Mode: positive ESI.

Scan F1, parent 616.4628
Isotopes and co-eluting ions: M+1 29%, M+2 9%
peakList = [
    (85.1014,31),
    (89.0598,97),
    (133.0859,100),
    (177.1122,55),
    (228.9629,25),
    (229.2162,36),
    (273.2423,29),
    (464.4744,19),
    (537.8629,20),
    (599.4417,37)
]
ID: Tentatively CCCCCCCCCCOCCOCCOCCOCCOCCOCCOCCOCCOCCOCCO or a related isomer (C30H62O11, [M+NH4]+). Confidence 0.51. tR 26.7 min. Collision energy 23.
Chance of each structure for C30H62O11 [M+NH4]+: CCCCCCCCCCOCCOCCOCCOCCOCCOCCOCCOCCOCCOCCO, p=0.51; not listed, p=0.49
Assigned peaks: m/z 85.1014 C6H13+; m/z 89.0598 C4H9O2+; m/z 133.0859 C6H13O3+; m/z 177.1122 C8H17O4+; m/z 229.2162 C14H29O2+; m/z 273.2423 C16H33O3+

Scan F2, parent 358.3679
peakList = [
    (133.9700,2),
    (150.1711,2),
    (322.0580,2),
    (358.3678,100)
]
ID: Ion formula probably C22H48NO2+. The spectrum may be mixed. tR 26.7 min. Collision energy 23.

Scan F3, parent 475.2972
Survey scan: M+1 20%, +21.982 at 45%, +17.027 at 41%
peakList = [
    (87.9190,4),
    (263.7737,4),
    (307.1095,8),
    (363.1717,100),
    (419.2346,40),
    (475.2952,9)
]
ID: Ion formula probably C28H44O4P+. Class: Organic phosphoric acids and derivatives. Confidence 0.81. tR 26.7 min. Collision energy 23.
Chance of each structure for C28H43O4P [M+H]+: bis(2,4-ditert-butylphenyl) hydrogen phosphate, CC(C)(C)c1ccc(OP(=O)(O)Oc2ccc(C(C)(C)C)cc2C(C)(C)C)c(C(C)(C)C)c1, p=0.16; CC(C)(C)CC(C)(C)c1ccc(OP(=O)(O)Oc2ccc(C(C)(C)CC(C)(C)C)cc2)cc1, p=0.13; not listed, p=0.71
Assigned peaks: m/z 307.1095 C16H20O4P+ loss of C12H24; m/z 363.1717 C20H28O4P+ loss of C8H16; m/z 419.2346 C24H36O4P+ loss of C4H8; m/z 475.2952 C28H44O4P+ (precursor)

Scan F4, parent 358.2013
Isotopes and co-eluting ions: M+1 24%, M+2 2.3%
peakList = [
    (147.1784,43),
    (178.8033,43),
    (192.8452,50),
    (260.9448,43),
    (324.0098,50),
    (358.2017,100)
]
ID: Ion formula probably C21H28NO4+. This scan alone may not settle the call. tR 26.7 min. Collision energy 23.

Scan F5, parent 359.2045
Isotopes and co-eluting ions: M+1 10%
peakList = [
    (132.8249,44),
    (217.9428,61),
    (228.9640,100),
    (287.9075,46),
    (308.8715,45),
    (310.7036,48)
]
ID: Ion formula probably C21H28NO4+. What was isolated is the M+1 isotope of that ion. tR 26.7 min. Collision energy 23.

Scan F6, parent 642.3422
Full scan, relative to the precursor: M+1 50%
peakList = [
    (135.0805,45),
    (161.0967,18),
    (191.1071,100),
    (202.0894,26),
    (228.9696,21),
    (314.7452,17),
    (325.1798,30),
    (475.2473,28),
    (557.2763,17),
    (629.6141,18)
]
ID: Ion C39H48NO7+, likely [M+NH4]+ of C39H44O7; structure open. Confidence 0.85. tR 26.7 min. Collision energy 23.
Chance of each structure for C39H44O7 [M+NH4]+: CC(C)(c1ccc(OCC(O)COc2ccc(C(C)(C)c3ccc(OCC4CO4)cc3)cc2)cc1)c1ccc(OCC2CO2)cc1, p=0.46; CC(C)(c1ccc(OCC(O)COc2ccc(C(C)(C)c3ccc(C(O)C4CO4)cc3)cc2)cc1)c1ccc(OCC2CO2)cc1, p=0.14; CC(C)(c1ccc(OCC(O)COc2cccc(C(C)(C)c3ccc(OCC4CO4)cc3)c2)cc1)c1ccc(OCC2CO2)cc1, p=0.03; not listed, p=0.37
Assigned peaks: m/z 135.0805 C9H11O+; m/z 161.0967 C11H13O+; m/z 191.1071 C12H15O2+; m/z 325.1798 C21H25O3+; m/z 475.2473 C30H35O5+ loss of C9H13NO2; m/z 557.2763 C34H39NO6+•

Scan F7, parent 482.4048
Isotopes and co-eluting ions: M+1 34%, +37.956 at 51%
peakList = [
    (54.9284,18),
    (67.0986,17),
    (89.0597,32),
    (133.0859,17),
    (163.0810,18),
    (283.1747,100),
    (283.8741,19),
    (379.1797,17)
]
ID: Ion C25H56NO7+, likely [M+NH4]+ of C25H52O7; structure open. This scan alone may not settle the call. Confidence 0.91. tR 26.7 min. Collision energy 23.
Chance of each structure for C25H52O7 [M+NH4]+: CCCCCCCCCCCCCOCCOCCOCCOCCOCCOCCO, p=0.23; CCCCCCCCCCCC(C)OCCOCCOCCOCCOCCOCCO (in silico), p=0.05; not listed, p=0.72
Assigned peaks: m/z 283.1747 C12H27O7+ loss of C13H29N

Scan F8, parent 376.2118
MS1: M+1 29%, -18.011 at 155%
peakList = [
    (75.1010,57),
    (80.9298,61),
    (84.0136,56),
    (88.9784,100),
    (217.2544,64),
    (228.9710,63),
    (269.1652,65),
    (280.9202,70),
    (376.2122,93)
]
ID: Ion formula probably C21H30NO5+. This ion alone may not settle the call. Some main peaks are unassigned, so the spectrum may be mixed. tR 26.8 min. Collision energy 23.

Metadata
Sample origin: Homo sapiens
Mass spectrometer: Thermo Orbitrap Exploris 240
Preparation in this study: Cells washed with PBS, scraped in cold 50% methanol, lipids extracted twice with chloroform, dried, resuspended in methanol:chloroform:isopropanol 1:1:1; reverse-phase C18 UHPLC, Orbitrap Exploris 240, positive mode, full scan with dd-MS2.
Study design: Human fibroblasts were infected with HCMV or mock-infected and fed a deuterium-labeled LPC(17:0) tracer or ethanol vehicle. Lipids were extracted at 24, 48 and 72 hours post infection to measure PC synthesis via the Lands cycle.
Material: cultured fibroblast cells
Time: 72 hours post infection
Treatment: HCMV infection (TB40/E-GFP)
Strain: HFF-hTERT fibroblasts
Data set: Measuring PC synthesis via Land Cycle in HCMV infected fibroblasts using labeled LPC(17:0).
